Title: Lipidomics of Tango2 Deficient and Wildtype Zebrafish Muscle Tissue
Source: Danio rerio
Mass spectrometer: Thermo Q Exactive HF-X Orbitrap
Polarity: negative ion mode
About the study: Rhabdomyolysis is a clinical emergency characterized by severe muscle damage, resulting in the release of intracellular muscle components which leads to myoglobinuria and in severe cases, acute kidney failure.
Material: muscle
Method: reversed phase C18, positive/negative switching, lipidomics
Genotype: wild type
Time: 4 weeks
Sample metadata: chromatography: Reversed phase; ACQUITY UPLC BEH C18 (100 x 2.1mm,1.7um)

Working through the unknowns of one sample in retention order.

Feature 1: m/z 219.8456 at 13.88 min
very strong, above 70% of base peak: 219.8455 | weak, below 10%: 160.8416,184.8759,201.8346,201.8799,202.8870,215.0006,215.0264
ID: Reads as inorganic or metal-containing ion. Confidence 0.80.

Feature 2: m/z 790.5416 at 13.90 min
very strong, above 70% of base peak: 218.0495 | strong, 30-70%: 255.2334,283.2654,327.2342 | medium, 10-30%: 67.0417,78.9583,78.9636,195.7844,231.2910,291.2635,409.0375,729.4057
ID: Best ion formula, uncertain: C45H77NO8P-. A better scan would help confirm this.

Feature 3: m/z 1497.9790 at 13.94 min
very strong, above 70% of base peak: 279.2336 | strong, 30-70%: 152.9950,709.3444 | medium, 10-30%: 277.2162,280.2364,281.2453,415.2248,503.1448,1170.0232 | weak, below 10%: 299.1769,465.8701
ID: Best ion formula, uncertain: C85H141O17P2-. The selected precursor is its M+2 isotope peak.

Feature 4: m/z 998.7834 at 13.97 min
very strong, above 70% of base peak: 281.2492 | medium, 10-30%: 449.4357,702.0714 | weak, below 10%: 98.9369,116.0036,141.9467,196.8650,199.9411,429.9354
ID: Best ion formula, uncertain: C57H109NO10P-. A better scan would help confirm this. Confidence 0.69.
Peaks:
- m/z 281.2492 C18H33O2-

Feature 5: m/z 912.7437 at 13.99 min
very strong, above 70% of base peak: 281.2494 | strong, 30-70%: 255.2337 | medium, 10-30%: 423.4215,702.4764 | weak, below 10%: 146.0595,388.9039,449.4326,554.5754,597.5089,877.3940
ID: C53H103NO8P-; most likely C53H104NO8P as [M-H]-. No structure assigned. Likely class: Glycerophospholipids. Confidence 0.76.
Peaks:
- m/z 423.4215 C28H55O2-
- m/z 281.2494 C18H33O2-
- m/z 255.2337 C16H31O2-

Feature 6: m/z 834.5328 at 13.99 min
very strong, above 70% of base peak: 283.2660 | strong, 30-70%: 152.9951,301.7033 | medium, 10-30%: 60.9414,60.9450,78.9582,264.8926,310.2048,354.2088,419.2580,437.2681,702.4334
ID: Best ion formula, uncertain: C46H77NO10P-. Likely class: Glycerophospholipids. Confidence 0.65.
Peaks:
- m/z 702.4334 C43H61NO5P-
- m/z 437.2681 C21H42O7P-
- m/z 419.2580 C21H40O6P-
- m/z 354.2088 C22H28NO3-
- m/z 310.2048 C17H28NO4-
- m/z 283.2660 C18H35O2-

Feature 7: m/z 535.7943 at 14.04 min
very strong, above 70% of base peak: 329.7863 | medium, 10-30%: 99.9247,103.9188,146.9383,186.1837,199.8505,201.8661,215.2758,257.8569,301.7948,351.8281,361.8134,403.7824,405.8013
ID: Reads as inorganic or metal-containing ion. Confidence 0.80.

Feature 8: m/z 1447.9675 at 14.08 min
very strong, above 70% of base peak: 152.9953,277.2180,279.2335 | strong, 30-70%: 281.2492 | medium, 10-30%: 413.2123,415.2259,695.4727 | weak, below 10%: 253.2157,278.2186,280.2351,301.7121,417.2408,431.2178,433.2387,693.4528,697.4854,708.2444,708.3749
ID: C81H141O17P2-; most likely C81H142O17P2 as [M-H]-. No structure assigned. Likely class: Glycerophospholipids. Confidence 0.80.
Peaks:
- m/z 415.2259 C21H36O6P-
- m/z 281.2492 C18H33O2-
- m/z 279.2335 C18H31O2-
- m/z 277.2180 C18H29O2-

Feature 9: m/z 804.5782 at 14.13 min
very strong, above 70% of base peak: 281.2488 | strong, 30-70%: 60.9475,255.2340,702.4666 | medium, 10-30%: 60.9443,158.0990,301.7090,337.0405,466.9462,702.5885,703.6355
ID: C43H83NO10P-; most likely C42H82NO8P as [M+HCOO]-. No structure assigned. Confidence 0.76.
Peaks:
- m/z 281.2488 C18H33O2-
- m/z 255.2340 C16H31O2-
- m/z 158.0990 C11H12N-

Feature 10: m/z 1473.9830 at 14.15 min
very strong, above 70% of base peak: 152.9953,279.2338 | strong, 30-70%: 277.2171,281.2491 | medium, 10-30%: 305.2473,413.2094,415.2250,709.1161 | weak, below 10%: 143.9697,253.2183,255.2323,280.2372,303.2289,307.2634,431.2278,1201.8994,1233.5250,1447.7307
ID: C83H143O17P2-; most likely C83H144O17P2 as [M-H]-. No structure assigned.

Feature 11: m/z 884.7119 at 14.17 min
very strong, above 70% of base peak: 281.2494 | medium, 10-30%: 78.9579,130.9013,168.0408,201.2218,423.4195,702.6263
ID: A weak lead: PE 46:1, C51H100NO8P, [M-H]-. Confidence 0.59.
Peaks:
- m/z 281.2494 C18H33O2-

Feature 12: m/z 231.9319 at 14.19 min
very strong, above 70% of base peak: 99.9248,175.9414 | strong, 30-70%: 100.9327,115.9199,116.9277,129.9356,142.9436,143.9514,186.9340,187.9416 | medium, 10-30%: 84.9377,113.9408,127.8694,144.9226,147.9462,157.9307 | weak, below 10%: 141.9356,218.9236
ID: Reads as inorganic or metal-containing ion. Confidence 0.80.

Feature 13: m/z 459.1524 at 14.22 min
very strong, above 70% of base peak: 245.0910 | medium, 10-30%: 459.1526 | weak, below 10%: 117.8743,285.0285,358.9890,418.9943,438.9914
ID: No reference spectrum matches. Candidate ion formulas, none certain: C21H23N4O8- 0.24.

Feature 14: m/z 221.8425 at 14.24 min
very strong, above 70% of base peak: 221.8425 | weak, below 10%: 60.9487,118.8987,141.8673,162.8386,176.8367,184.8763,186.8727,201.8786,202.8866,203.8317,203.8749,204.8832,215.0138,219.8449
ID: Reads as inorganic or metal-containing ion. Confidence 0.80.

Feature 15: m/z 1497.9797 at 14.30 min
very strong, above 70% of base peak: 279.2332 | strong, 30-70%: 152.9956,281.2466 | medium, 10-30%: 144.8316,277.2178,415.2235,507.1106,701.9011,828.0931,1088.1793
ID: Best ion formula, uncertain: C83H144NaO17P2-. Another ion of the same compound would help confirm this. Confidence 0.74.
Peaks:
- m/z 415.2235 C19H37NaO6P-
- m/z 281.2466 C16H34NaO2-
- m/z 279.2332 C18H31O2-
- m/z 277.2178 C18H29O2-

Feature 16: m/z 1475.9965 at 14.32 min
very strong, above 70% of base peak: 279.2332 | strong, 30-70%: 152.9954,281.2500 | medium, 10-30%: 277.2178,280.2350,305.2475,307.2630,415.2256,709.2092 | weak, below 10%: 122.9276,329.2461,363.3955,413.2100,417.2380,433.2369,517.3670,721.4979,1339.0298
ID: Best ion formula, uncertain: C83H145O17P2-. Confidence 0.76.
Peaks:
- m/z 517.3670 C28H54O6P-
- m/z 433.2369 C21H38O7P-
- m/z 415.2256 C21H36O6P-
- m/z 413.2100 C21H34O6P-
- m/z 281.2500 C18H33O2-
- m/z 279.2332 C18H31O2-
- m/z 277.2178 C18H29O2-

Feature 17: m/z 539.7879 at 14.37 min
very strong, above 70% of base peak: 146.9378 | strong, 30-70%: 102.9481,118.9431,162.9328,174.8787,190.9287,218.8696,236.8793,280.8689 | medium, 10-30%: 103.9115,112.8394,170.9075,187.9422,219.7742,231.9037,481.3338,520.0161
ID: Reads as inorganic or metal-containing ion. Confidence 0.80.

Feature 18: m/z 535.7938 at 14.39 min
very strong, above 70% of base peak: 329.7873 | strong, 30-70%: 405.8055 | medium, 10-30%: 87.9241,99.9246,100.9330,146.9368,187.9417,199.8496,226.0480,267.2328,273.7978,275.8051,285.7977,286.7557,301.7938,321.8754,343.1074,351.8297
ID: Reads as inorganic or metal-containing ion. Confidence 0.65.

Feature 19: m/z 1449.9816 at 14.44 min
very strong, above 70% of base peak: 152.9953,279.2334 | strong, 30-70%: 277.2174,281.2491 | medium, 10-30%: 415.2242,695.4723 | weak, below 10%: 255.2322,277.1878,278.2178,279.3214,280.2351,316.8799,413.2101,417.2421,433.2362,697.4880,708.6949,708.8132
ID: C81H143O17P2-; most likely C81H144O17P2 as [M-H]-. No structure assigned. Likely class: Glycerophospholipids. Confidence 0.77.
Peaks:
- m/z 433.2362 C21H38O7P-
- m/z 417.2421 C21H38O6P-
- m/z 413.2101 C21H34O6P-
- m/z 281.2491 C18H33O2-
- m/z 279.2334 C18H31O2-
- m/z 277.2174 C18H29O2-

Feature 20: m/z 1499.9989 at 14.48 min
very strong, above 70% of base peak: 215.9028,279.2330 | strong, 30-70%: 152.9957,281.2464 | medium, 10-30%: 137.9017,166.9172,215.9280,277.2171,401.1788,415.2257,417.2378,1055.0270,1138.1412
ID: Best ion formula, uncertain: C85H145O17P2-.

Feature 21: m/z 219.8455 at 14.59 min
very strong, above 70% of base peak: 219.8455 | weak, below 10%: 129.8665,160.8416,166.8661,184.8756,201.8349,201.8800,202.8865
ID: Reads as inorganic or metal-containing ion. Confidence 0.80.

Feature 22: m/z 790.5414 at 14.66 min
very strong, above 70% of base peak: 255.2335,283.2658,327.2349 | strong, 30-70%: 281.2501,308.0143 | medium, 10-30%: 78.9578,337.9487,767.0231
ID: Probably PE 40:6, C45H78NO8P, as [M-H]-. Confidence 0.81.
Peaks:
- m/z 327.2349 C22H31O2-
- m/z 283.2658 C18H35O2-
- m/z 281.2501 C18H33O2-
- m/z 255.2335 C16H31O2-

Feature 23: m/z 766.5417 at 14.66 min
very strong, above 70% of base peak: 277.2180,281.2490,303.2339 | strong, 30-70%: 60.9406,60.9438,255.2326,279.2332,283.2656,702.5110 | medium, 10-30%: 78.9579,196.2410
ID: C43H77NO8P-; most likely C43H78NO8P as [M-H]-. No structure assigned. Likely class: Glycerophospholipids. Confidence 0.92.
Peaks:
- m/z 702.5110 C38H73NO8P- (C5H4 lost)
- m/z 303.2339 C20H31O2-
- m/z 283.2656 C18H35O2-
- m/z 281.2490 C18H33O2-
- m/z 279.2332 C18H31O2-
- m/z 277.2180 C18H29O2-
Chance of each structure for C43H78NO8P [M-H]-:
- 0.13 CCC=CCC=CCC=CCCCCCCCC(=O)OCC(COP(=O)(O)OCCN(C)C)OC(=O)CCCCCCCCCC=CCCCCCC
- 0.87 none of these

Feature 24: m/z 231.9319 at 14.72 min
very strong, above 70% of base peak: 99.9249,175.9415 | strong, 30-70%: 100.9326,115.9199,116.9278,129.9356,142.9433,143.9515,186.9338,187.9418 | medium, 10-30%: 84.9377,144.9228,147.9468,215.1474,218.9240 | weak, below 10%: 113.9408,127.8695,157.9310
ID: Reads as inorganic or metal-containing ion. Confidence 0.80.

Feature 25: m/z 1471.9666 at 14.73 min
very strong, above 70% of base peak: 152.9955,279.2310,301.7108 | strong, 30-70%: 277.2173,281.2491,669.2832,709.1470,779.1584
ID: C81H142NaO17P2-; most likely C81H144O17P2 as [M+Na-2H]-. No structure assigned. Likely class: Glycerophospholipids. Another ion of the same compound would help confirm this. Confidence 0.72.
Peaks:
- m/z 281.2491 C18H33O2-
- m/z 279.2310 C16H32NaO2-
